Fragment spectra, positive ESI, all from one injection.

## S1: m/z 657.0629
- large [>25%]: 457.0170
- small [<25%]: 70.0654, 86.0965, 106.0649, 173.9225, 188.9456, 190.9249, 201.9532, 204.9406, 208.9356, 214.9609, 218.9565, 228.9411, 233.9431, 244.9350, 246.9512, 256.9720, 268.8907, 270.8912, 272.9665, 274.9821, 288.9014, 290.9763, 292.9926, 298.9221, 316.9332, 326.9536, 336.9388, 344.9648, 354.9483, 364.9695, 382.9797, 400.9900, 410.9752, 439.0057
Reads as inorganic or metal-containing ion. (p = 0.80). Eluted at 9.1 min.

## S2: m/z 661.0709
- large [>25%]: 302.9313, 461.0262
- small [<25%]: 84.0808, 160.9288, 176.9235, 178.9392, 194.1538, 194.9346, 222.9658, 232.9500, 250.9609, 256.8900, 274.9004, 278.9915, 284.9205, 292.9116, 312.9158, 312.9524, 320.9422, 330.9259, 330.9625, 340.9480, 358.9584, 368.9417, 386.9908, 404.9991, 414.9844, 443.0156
Reads as inorganic or metal-containing ion. (p = 0.80). Eluted at 9.2 min.

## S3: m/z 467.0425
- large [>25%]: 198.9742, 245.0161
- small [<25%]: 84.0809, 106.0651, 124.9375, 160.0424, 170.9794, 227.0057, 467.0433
Candidate ion formulas, none certain: C15H19N2O11S2+ (89% of fragment height). Eluted at 9.1 min.

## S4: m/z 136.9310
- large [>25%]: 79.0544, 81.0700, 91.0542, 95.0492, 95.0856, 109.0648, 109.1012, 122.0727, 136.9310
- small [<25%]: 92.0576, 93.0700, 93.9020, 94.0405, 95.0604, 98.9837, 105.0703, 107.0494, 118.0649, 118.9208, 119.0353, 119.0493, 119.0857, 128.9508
Neutral losses: H2O to 118.9208. Eluted at 9.0 min.

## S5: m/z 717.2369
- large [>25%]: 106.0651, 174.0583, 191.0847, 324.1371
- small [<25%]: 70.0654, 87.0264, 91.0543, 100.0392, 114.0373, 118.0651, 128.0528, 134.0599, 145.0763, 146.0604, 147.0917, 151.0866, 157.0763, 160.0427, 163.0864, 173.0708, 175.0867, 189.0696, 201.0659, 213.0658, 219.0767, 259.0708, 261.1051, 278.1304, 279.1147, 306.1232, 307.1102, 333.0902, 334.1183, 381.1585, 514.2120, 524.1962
Composition C32H41N6O9S2+; not identified further. Class: Carboxylic acids and derivatives. (p = 0.95). Eluted at 8.9 min.
Assigned peaks: 219.0767 C11H11N2O3+; 175.0867 C10H11N2O+; 174.0583 C7H12NO2S+; 173.0708 C10H9N2O+; 160.0427 C6H10NO2S+; 151.0866 C8H11N2O+; 147.0917 C9H11N2+; 146.0604 C9H8NO+; 128.0528 C6H10NS+; 118.0651 C8H8N+; 114.0373 C5H8NS+; 106.0651 C7H8N+; 100.0392 C4H6NO2+; 91.0543 C7H7+; 87.0264 C4H7S+

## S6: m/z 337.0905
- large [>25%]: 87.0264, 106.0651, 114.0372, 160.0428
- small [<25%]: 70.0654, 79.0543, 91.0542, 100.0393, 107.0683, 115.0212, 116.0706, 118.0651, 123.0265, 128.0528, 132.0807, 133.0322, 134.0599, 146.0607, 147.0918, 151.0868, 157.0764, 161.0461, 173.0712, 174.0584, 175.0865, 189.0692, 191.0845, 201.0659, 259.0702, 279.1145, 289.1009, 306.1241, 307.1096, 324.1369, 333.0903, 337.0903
Composition C15H14N4NaO4+; not identified further. Another ion of the same compound would help confirm this. Some main peaks are unassigned, so the spectrum may be mixed. Eluted at 9.0 min.

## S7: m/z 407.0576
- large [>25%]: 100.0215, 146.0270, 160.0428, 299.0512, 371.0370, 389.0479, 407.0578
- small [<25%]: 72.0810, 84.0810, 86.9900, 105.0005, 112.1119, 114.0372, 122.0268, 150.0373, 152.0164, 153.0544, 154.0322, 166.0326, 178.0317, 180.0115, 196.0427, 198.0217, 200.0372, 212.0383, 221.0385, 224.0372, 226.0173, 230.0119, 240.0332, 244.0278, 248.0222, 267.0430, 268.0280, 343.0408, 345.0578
Neutral losses: H2O to 389.0479, 2 H2O to 371.0370. Candidate ion formulas, none certain: C14H19N2O8S2+ (100% of fragment height). The first would be C14H18N2O8S2 as [M+H]+. If C14H19N2O8S2+: fragments: 389.0479 C14H17N2O7S2+, 371.0370 C14H15N2O6S2+, 345.0578 C13H17N2O5S2+, 343.0408 C13H15N2O5S2+, 268.0280 C11H10NO5S+, 267.0430 C11H11N2O4S+, 248.0222 C8H10NO6S+, 244.0278 C9H10NO5S+, 240.0332 C10H10NO4S+, 230.0119 C8H8NO5S+, 226.0173 C9H8NO4S+, 224.0372 C10H10NO3S+, 221.0385 C10H9N2O2S+, 212.0383 C9H10NO3S+, 200.0372 C8H10NO3S+, 198.0217 C8H8NO3S+, 196.0427 C9H10NO2S+, 180.0115 C8H6NO2S+, 178.0317 C9H8NOS+, 166.0326 C8H8NOS+, 160.0428 C6H10NO2S+, 154.0322 C7H8NOS+, 153.0544 C8H9O3+, 152.0164 C7H6NOS+, 150.0373 C8H8NS+, 146.0270 C5H8NO2S+, 122.0268 C3H8NO2S+, 114.0372 C5H8NS+, 112.1119 C7H14N+, 105.0005 C3H5O2S+, 100.0215 C4H6NS+, 86.9900 C3H3OS+, 84.0810 C5H10N+, 72.0810 C4H10N+. Eluted at 9.2 min.

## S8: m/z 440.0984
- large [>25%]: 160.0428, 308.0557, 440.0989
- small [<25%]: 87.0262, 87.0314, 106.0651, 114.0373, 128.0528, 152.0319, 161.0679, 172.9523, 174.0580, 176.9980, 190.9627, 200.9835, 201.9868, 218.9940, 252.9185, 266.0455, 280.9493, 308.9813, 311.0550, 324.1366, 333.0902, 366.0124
Neutral losses: C5H8O4 to 308.0557. Fragments with one fitting formula: 106.0651 C7H8N+. Candidate ion formulas, none certain: C17H23NNaO9S+ (91% of fragment height). Eluted at 9.1 min.

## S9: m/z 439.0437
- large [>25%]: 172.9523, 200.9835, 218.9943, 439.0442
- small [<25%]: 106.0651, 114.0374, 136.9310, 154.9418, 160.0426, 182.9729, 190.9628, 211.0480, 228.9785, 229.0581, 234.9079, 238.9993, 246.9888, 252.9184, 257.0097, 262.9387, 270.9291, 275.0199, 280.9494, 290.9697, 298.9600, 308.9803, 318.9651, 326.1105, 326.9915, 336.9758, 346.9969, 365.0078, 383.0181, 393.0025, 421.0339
Neutral losses: H2O to 421.0339, C2H6O to 393.0025. Eluted at 8.9 min.

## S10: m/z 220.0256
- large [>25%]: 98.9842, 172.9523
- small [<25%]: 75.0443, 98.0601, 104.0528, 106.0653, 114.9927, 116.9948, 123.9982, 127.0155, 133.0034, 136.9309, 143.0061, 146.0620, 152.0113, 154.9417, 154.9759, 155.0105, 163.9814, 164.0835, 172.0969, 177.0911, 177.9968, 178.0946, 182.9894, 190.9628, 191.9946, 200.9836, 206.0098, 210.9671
Neutral losses: C2H4 to 191.9946. Eluted at 9.1 min.

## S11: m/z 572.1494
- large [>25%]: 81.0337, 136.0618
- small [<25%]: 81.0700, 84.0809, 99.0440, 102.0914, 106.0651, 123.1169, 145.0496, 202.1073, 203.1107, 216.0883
[M+H]+ of C20H26N7O11P; a weak lead is Cc1cn(C2CC(O)C(COP(=O)(O)OCC3OC(n4cnc5c(N)ncnc54)C(O)C3O)O2)c(=O)[nH]c1=O or something close to it. Class: Pyrimidine nucleotides. (p = 0.51). Eluted at 9.2 min.
Assigned peaks: 216.0883 C10H10N5O+; 145.0496 C6H9O4+; 136.0618 C5H6N5+; 123.1169 C9H15+; 81.0337 C5H5O+
Candidates for C20H26N7O11P [M+H]+, with the chance of each: Cc1cn(C2CC(O)C(COP(=O)(O)OCC3OC(n4cnc5c(N)ncnc54)C(O)C3O)O2)c(=O)[nH]c1=O, p=0.16; Cc1cn(C2CC(O)C(COP(=O)(O)OC3C(CO)OC(n4cnc5c(N)ncnc54)C3O)O2)c(=O)[nH]c1=O (in silico), p=0.05; Cc1cn(C2CC(OP(=O)(O)OCC3OC(n4cnc5c(N)ncnc54)C(O)C3O)C(CO)O2)c(=O)[nH]c1=O (in silico), p=0.03; none of these, p=0.76

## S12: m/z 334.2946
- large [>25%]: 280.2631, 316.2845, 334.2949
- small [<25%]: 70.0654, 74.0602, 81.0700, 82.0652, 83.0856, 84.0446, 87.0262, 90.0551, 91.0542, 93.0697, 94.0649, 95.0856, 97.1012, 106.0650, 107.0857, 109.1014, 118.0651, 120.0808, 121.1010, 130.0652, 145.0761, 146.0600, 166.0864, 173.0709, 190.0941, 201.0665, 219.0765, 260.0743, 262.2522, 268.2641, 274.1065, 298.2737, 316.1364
Tentative composition C18H40NO4+. (p = 0.54). Eluted at 9.0 min.
Assigned peaks: 334.2949 C18H40NO4+ precursor; 316.2845 C18H38NO3+ loss of H2O; 298.2737 C18H36NO2+ loss of 2 H2O; 280.2631 C18H34NO+ loss of 3 H2O; 268.2641 C17H34NO+ loss of CH6O3; 262.2522 C18H32N+ loss of H8O4; 121.1010 C9H13+; 120.0808 C8H10N+; 109.1014 C8H13+; 107.0857 C8H11+; 106.0650 C7H8N+; 97.1012 C7H13+; 95.0856 C7H11+; 94.0649 C6H8N+; 93.0697 C7H9+; 91.0542 C7H7+; 90.0551 C3H8NO2+; 84.0446 C4H6NO+; 83.0856 C6H11+; 82.0652 C5H8N+; 81.0700 C6H9+; 74.0602 C3H8NO+; 70.0654 C4H8N+

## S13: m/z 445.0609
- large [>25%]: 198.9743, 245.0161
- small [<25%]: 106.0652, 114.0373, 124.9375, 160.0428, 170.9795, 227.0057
Candidate ion formulas, none certain: C12H22N4O8PS2+ (90% of fragment height). Eluted at 9.2 min.

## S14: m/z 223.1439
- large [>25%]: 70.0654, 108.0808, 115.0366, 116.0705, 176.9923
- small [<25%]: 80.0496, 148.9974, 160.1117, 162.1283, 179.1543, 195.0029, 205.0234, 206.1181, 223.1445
Tentative composition C12H19N2O2+. (p = 0.75). Eluted at 9.0 min.
Assigned peaks: 223.1445 C12H19N2O2+ precursor; 206.1181 C12H16NO2+ loss of NH3; 179.1543 C11H19N2+ loss of CO2; 162.1283 C11H16N+ loss of CH3NO2; 160.1117 C11H14N+ loss of CH5NO2; 116.0705 C5H10NO2+; 108.0808 C7H10N+; 80.0496 C5H6N+; 70.0654 C4H8N+

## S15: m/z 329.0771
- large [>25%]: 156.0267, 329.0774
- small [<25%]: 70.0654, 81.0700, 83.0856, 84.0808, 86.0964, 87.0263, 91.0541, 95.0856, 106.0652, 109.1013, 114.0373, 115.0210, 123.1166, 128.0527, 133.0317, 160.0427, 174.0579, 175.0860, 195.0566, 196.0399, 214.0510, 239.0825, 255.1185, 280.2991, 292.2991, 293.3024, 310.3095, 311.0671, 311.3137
Fragments with one fitting formula: 109.1013 C8H13+, 106.0652 C7H8N+, 95.0856 C7H11+, 81.0700 C6H9+, 70.0654 C4H8N+. Eluted at 9.0 min.

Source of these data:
Source: Penicillium
Acquired on: Q Exactive
Run details: material: fungal Mycelia; method: Scherzo column, positive ESI, Q Exactive; extract: methanol-water (1:1); time: 1 month
Data set: Tomato Endophyte Positive Mode
